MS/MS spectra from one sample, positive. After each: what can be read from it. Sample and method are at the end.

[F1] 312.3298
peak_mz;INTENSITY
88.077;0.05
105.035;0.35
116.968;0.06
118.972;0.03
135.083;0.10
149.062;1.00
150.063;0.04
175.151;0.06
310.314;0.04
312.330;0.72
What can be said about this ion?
Ion formula C20H42NO+; adduct and structure open. This scan alone may not settle the call. Much of the strong signal is not assigned to this ion. Retention 8.9 min.

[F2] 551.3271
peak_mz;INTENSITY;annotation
225.047;0.05;
337.112;0.05;
338.114;0.07;
449.257;0.13;
450.266;0.05;C28H36NO4+ loss of C5H8FN
451.268;0.08;
477.254;0.11;C29H34FN2O3+ loss of C4H10O
495.270;0.08;C29H36FN2O4+ loss of C4H8
519.311;0.06;
549.318;0.09;
549.381;0.08;
549.417;0.07;
551.325;1.00;C33H44FN2O4+ precursor
What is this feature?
Likely formula C33H43FN2O4 ([M+H]+, ion C33H44FN2O4+). This scan alone may not settle the call. Retention 8.4 min.
Possible structures for C33H43FN2O4 [M+H]+ (probability): 27% Cc1nc2c(cc(C3CCC(C)(C)CC3)n2C)c(-c2cc(F)c3c(c2C)CCCO3)c1C(OC(C)(C)C)C(=O)O; 73% not listed

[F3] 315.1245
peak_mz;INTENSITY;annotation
105.033;0.30;C7H5O+
106.040;0.03;
149.060;1.00;C9H9O2+ loss of C9H10O3
150.066;0.14;
Identity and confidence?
[M+H]+ of C18H18O5; probably Diethylene glycol dibenzoate, O=C(OCCOCCOC(=O)c1ccccc1)c1ccccc1 or a near isomer. Retention 10.1 min.
Possible structures for C18H18O5 [M+H]+ (probability): 45% Diethylene glycol dibenzoate, O=C(OCCOCCOC(=O)c1ccccc1)c1ccccc1; 55% not listed

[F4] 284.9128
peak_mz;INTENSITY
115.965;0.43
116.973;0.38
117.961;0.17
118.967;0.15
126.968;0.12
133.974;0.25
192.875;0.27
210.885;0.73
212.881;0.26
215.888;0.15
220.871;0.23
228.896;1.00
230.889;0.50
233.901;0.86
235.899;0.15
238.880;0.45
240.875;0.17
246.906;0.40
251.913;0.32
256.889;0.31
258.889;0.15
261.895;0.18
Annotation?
Likely inorganic or metal-containing ion. Retention 10.3 min.

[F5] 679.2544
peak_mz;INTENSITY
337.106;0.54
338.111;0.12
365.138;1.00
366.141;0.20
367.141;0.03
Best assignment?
Candidate ion formulas, none certain: C40H39O10+ (93% of fragment height). Retention 10.2 min.

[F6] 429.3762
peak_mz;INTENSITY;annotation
91.054;0.05;C7H7+
95.086;0.12;C7H11+
109.102;0.10;C8H13+
121.104;0.07;
123.119;0.07;C9H15+
133.103;0.07;C10H13+
135.115;0.07;
145.102;0.05;C11H13+
147.119;0.09;
149.132;0.05;C11H17+
157.105;0.08;
159.119;0.06;C12H15+
171.117;0.05;C13H15+
173.135;0.05;
175.114;0.16;C12H15O+
187.146;0.06;C14H19+
199.149;0.07;C15H19+
225.167;0.05;C17H21+
393.353;0.09;C29H45+ loss of 2 H2O
411.364;0.33;C29H47O+ loss of H2O
412.374;0.05;
429.375;1.00;C29H49O2+ precursor
What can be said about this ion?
Best ion formula, uncertain: C29H49O2+. Retention 9.4 min.

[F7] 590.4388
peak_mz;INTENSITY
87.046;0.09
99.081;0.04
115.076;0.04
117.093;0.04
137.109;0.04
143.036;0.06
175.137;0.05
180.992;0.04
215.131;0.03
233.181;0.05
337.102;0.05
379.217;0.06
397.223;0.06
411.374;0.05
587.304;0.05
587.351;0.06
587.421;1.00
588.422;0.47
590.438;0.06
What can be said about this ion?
Small ions: 87.046 C4H7O2+. Candidate ion formulas, none certain: C30H60N3O8+ (71% of fragment height). Retention 8.4 min.

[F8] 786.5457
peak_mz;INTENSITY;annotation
87.044;0.01;C4H7O2+
117.092;0.03;C6H13O2+
157.106;0.02;
175.135;0.03;
186.125;0.03;C11H17NNa+
215.149;0.02;
233.178;0.01;
244.168;0.01;
313.200;0.01;
331.210;0.01;
337.107;0.01;
389.255;0.04;
447.297;0.04;
448.300;0.01;
505.339;0.03;
563.381;0.03;
564.390;0.01;
621.422;0.03;
679.465;0.02;
680.471;0.01;
737.512;0.02;
786.547;1.00;C44H78NNaO7P+ precursor
What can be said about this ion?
Best ion formula, uncertain: C44H78NNaO7P+. This ion alone may not settle the call. Retention 9.6 min.

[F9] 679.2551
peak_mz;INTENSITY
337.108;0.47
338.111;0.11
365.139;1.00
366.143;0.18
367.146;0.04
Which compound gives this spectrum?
Candidate ion formulas, none certain: C40H39O10+ (100% of fragment height). Retention 9.7 min.

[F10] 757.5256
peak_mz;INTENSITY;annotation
117.092;0.03;C6H13O2+
157.105;0.02;
157.125;0.02;
175.134;0.02;
184.074;0.03;
186.127;0.02;
233.177;0.01;
313.199;0.01;
331.215;0.01;
337.107;0.01;
371.243;0.01;
389.256;0.03;
390.257;0.01;
445.233;0.01;
447.294;0.03;
448.299;0.01;
505.339;0.03;
563.381;0.02;
621.422;0.02;
679.472;0.02;
737.510;0.02;
757.527;1.00;C42H75N2NaO6P+ precursor
Best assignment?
Best ion formula, uncertain: C42H75N2NaO6P+. This ion alone may not settle the call. Retention 9.4 min.

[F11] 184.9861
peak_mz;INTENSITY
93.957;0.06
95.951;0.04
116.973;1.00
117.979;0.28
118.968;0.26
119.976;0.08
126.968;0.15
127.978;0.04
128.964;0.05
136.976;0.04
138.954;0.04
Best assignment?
Likely inorganic or metal-containing ion. Retention 10.6 min.

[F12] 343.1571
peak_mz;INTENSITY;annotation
105.035;0.97;C7H5O+
106.036;0.12;
163.077;1.00;C10H11O2+ loss of C10H12O3
164.082;0.10;
299.317;0.06;
300.316;0.05;
341.268;0.05;
Identity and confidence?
[M+H]+ of C20H22O5; best candidate, uncertain: Di(propylene glycol) dibenzoate, CC(COCC(C)OC(=O)c1ccccc1)OC(=O)c1ccccc1. Likely class: Benzene and substituted derivatives. Retention 9.1 min.
Possible structures for C20H22O5 [M+H]+ (probability): 60% Di(propylene glycol) dibenzoate, CC(COCC(C)OC(=O)c1ccccc1)OC(=O)c1ccccc1; 11% 2-(2-benzoyloxypropoxy)propyl benzoate, CC(COC(=O)c1ccccc1)OCC(C)OC(=O)c1ccccc1; 10% 3-(3-benzoyloxypropoxy)propyl benzoate, O=C(OCCCOCCCOC(=O)c1ccccc1)c1ccccc1; 9% 2-(1-benzoyloxypropan-2-yloxy)propyl benzoate, CC(COC(=O)c1ccccc1)OC(C)COC(=O)c1ccccc1; 10% not listed

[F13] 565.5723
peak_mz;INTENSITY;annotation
233.082;0.06;
281.297;0.12;C18H37N2+
282.282;0.80;C18H36NO+
283.285;0.17;
299.308;0.19;C18H39N2O+
300.306;0.06;
309.328;0.19;C20H41N2+
310.313;1.00;C20H40NO+
311.316;0.16;
327.341;0.33;C20H43N2O+
328.351;0.04;
337.108;0.11;
563.383;0.04;
565.572;0.09;C36H73N2O2+ precursor
Identity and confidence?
[M+H]+ of C36H72N2O2; probably N-[2-(hexadecanoylamino)ethyl]octadecanamide, CCCCCCCCCCCCCCCCCC(=O)NCCNC(=O)CCCCCCCCCCCCCCC or a near isomer. Retention 9.5 min.
Possible structures for C36H72N2O2 [M+H]+ (probability): 73% N-[2-(hexadecanoylamino)ethyl]octadecanamide, CCCCCCCCCCCCCCCCCC(=O)NCCNC(=O)CCCCCCCCCCCCCCC; 27% not listed

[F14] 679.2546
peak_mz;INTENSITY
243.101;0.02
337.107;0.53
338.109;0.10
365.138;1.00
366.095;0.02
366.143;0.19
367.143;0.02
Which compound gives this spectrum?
Candidate ion formulas, none certain: C40H39O10+ (93% of fragment height). Retention 10.7 min.

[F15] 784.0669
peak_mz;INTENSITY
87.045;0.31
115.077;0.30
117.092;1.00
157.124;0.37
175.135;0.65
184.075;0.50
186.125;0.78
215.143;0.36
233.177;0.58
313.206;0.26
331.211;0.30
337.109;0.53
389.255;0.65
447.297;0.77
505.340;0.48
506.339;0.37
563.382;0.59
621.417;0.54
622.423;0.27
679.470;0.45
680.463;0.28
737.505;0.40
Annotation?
Small ions: 157.124 C9H17O2+, 115.077 C6H11O2+, 87.045 C4H7O2+. Retention 9.6 min.

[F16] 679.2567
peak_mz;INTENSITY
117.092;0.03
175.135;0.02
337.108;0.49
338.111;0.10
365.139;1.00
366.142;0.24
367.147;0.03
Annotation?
Candidate ion formulas, none certain: C33H43O15+ (88% of fragment height); C31H44NaO15+ (88% of fragment height); C40H39O10+ (88% of fragment height). Retention 9.0 min.

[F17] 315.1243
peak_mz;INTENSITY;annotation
105.034;0.30;C7H5O+
133.932;0.04;
149.061;1.00;C9H9O2+ loss of C9H10O3
150.065;0.11;
Which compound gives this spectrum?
[M+H]+ of C18H18O5; probably Diethylene glycol dibenzoate, O=C(OCCOCCOC(=O)c1ccccc1)c1ccccc1 or a near isomer. Retention 10.4 min.
Possible structures for C18H18O5 [M+H]+ (probability): 45% Diethylene glycol dibenzoate, O=C(OCCOCCOC(=O)c1ccccc1)c1ccccc1; 55% not listed

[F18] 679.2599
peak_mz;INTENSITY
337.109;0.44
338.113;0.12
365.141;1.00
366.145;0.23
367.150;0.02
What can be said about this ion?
Candidate ion formulas, none certain: C33H43O15+ (92% of fragment height). Retention 8.5 min.

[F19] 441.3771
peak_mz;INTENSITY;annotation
95.086;0.02;C7H11+
109.102;0.03;C8H13+
121.102;0.03;C9H13+
123.117;0.02;C9H15+
133.103;0.02;C10H13+
135.118;0.04;C10H15+
137.135;0.02;
149.098;0.05;C10H13O+
149.135;0.03;
161.133;0.02;C12H17+
163.114;0.02;C11H15O+
175.150;0.02;C13H19+
177.166;0.03;C13H21+
189.167;0.03;
191.180;0.02;C14H23+
233.192;0.04;C16H25O+
235.173;0.04;
287.241;0.11;
288.244;0.03;
423.366;0.04;C30H47O+ loss of H2O
438.348;0.05;
441.376;1.00;C30H49O2+ precursor
Annotation?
Likely formula C30H48O2 ([M+H]+, ion C30H49O2+). This scan alone may not settle the call. Retention 8.9 min.
Possible structures for C30H48O2 [M+H]+ (probability): 12% 11-oxo-alpha-amyrin, CC1CCC2(C)CCC3(C)C(=CC(=O)C4C5(C)CCC(O)C(C)(C)C5CCC43C)C2C1C; 10% 11-oxo-beta-amyrin, CC1(C)CCC2(C)CCC3(C)C(=CC(=O)C4C5(C)CCC(O)C(C)(C)C5CCC43C)C2C1; 78% not listed

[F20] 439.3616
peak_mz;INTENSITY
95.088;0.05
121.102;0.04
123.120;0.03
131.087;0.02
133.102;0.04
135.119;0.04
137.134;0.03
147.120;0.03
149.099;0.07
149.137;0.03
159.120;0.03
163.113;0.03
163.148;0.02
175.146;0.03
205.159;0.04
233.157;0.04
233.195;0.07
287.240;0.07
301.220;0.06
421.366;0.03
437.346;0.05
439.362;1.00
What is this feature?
Ion formula C30H47O2+; adduct and structure open. This scan alone may not settle the call. Retention 9.1 min.

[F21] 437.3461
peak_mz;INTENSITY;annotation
95.086;0.03;C7H11+
107.086;0.02;C8H11+
109.101;0.02;C8H13+
121.101;0.05;C9H13+
123.118;0.04;C9H15+
135.083;0.02;
135.119;0.04;C10H15+
137.136;0.04;
147.120;0.03;
149.098;0.06;C10H13O+
149.134;0.02;C11H17+
161.133;0.02;C12H17+
177.164;0.03;C13H21+
189.166;0.04;C14H21+
215.183;0.03;
233.192;0.05;C16H25O+
235.171;0.06;C15H23O2+
285.226;0.02;
287.241;0.11;
419.337;0.02;
423.365;0.03;
437.346;1.00;C30H45O2+ precursor
Identity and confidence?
Ion formula C30H45O2+; adduct and structure open. This scan alone may not settle the call. Retention 8.9 min.
Possible structures for C30H44O2 [M+H]+ (probability): 10% CC1CCC2(C)CCC3(C)C(=CC(=O)C4C5(C)C=CC(=O)C(C)(C)C5CCC43C)C2C1C (in silico); 9% CC1(C)CCC2(C)CCC3(C)C(=CC(=O)C4C5(C)C=CC(=O)C(C)(C)C5CCC43C)C2C1 (in silico); 81% not listed

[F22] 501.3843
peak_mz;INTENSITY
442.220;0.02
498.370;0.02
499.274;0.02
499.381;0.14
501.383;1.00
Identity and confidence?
Best ion formula, uncertain: C30H52NaO4+. The selected precursor is its M+2 isotope peak. Retention 8.2 min.

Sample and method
Organism: Homo sapiens
Instrument: maXis
Preparation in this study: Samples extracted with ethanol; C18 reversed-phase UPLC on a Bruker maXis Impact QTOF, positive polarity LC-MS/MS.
Clinical group: healthy late preterm infant
Method: C18 RP-UPLC maXis Impact positive mode
Material: oral cavity swab
MassIVE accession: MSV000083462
